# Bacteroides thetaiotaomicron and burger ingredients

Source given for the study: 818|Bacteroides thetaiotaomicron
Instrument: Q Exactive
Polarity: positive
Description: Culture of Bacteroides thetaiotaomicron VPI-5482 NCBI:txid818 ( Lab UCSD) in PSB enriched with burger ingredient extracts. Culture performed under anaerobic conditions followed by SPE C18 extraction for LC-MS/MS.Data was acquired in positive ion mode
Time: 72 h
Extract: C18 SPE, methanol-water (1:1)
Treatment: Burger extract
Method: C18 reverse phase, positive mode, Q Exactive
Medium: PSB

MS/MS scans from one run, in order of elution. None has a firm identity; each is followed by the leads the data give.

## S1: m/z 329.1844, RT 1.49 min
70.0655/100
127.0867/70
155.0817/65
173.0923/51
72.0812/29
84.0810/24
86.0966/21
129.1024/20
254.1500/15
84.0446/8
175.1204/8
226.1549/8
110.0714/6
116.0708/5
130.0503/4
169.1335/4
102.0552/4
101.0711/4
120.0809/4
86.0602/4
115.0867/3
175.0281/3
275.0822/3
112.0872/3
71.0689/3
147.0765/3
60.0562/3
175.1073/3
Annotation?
Small ions: 173.0923 C7H13N2O3+, 155.0817 C7H11N2O2+, 129.1024 C6H13N2O+, 127.0867 C6H11N2O+, 116.0708 C5H10NO2+, 110.0714 C5H8N3+, 86.0966 C5H12N+, 84.0810 C5H10N+, 84.0446 C4H6NO+, 72.0812 C4H10N+, 70.0655 C4H8N+. Formula: undetermined. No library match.

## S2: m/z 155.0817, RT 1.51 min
155.0816/100 C7H11N2O2+ precursor
127.0866/16 C6H11N2O+ loss of CO
70.0655/16 C4H8N+ loss of C3H3NO2
82.0653/5 C5H8N+ loss of C2H3NO2
99.0917/4 C5H11N2+ loss of C2O2
110.0489/3
119.0541/2
98.0601/1 C5H8NO+ loss of C2H3NO
113.9636/1
85.0398/1
What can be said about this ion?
[M+H]+ of C7H10N2O2; probably Cyclo-prolylglycine, O=C1NCC(=O)N2CCCC12 or a near isomer. Class: Carboxylic acids and derivatives. Estimated probability 0.82.
Possible structures for C7H10N2O2 [M+H]+ (probability): Cyclo-prolylglycine, O=C1NCC(=O)N2CCCC12, p=82%; not listed, p=18%

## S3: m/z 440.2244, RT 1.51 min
70.0656/100 C4H8N+
440.2254/42 C18H30N7O6+ precursor
244.1296/27 C10H18N3O4+
127.0867/19 C6H11N2O+
155.0820/10 C7H11N2O2+
147.0763/7 C5H11N2O3+
255.1454/6 C11H19N4O3+
84.0812/6 C5H10N+
213.1239/5 C10H17N2O3+
112.0872/5 C5H10N3+
175.1194/5 C6H15N4O2+
187.1080/5 C8H15N2O3+
140.0816/4 C6H10N3O+
86.0601/4 C4H8NO+
115.0866/4 C5H11N2O+
129.1022/4 C6H13N2O+
158.0925/4 C6H12N3O2+
136.0755/4
286.1397/4
86.0966/4
116.0705/3
212.1392/3
72.0813/3
169.1336/3
120.0805/3
130.0498/2
71.0688/2
227.1035/2
What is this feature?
Likely formula C18H29N7O6 ([M+H]+, ion C18H30N7O6+). Class: Polypeptides. This scan alone may not settle the call. Estimated probability 0.86.
Possible structures for C18H29N7O6 [M+H]+ (probability): N=C(N)NCCCC(NC(=O)C1CCCN1C(=O)CNC(=O)C1CCC(=O)N1)C(=O)O (in silico), p=13%; not listed, p=87%

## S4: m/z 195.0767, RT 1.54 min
125.0711/100 C6H9N2O+ loss of C3H2O2
195.0763/62 C9H11N2O3+ precursor
153.0660/19 C7H9N2O2+ loss of C2H2O
70.0655/5 C4H8N+
86.0966/4
84.0808/3
129.1028/2
Best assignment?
Tentatively O=C(O)CC1NC(=O)C2CCCN2C1=O or a related isomer (C9H12N2O4, [M+H-H2O]+). Estimated probability 0.59.
Possible structures for C9H12N2O4 [M+H-H2O]+ (probability): O=C(O)CC1NC(=O)C2CCCN2C1=O, p=59%; not listed, p=41%

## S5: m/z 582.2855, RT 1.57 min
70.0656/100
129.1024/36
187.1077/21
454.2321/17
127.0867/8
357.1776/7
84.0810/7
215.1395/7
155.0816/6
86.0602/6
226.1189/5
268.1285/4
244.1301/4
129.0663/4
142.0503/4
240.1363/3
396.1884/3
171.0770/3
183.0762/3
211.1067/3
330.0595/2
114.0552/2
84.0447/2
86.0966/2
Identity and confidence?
Small ions: 155.0816 C7H11N2O2+, 129.1024 C6H13N2O+, 127.0867 C6H11N2O+, 86.0602 C4H8NO+, 84.0810 C5H10N+, 70.0656 C4H8N+. Tentative formulas, best first: C28H44N3O8S+ (score 0.30, explains 97%). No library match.

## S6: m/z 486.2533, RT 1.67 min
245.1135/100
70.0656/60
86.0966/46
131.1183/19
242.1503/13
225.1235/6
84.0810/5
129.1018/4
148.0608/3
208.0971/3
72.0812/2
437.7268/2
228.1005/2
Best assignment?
Small ions: 131.1183 C6H15N2O+, 86.0966 C5H12N+, 84.0810 C5H10N+, 70.0656 C4H8N+. Formula: undetermined. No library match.

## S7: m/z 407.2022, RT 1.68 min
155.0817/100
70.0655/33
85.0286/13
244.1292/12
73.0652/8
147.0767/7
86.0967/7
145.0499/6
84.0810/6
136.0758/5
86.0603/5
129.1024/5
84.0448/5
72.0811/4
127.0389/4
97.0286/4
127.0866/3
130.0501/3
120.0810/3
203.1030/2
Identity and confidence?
Small ions: 155.0817 C7H11N2O2+, 147.0767 C5H11N2O3+, 145.0499 C6H9O4+, 136.0758 C8H10NO+, 86.0967 C5H12N+, 85.0286 C4H5O2+, 84.0810 C5H10N+, 73.0652 C4H9O+, 70.0655 C4H8N+. Tentative formulas, best first: C17H31N2O9+ (score 0.27, explains 94%). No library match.

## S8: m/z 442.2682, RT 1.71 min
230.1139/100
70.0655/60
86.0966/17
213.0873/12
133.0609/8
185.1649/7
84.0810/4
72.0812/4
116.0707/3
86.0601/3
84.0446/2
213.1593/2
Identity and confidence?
Small ions: 86.0966 C5H12N+, 70.0655 C4H8N+. Tentative formulas, best first: C23H37N3NaO4+ (score 0.17, explains 100%). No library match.
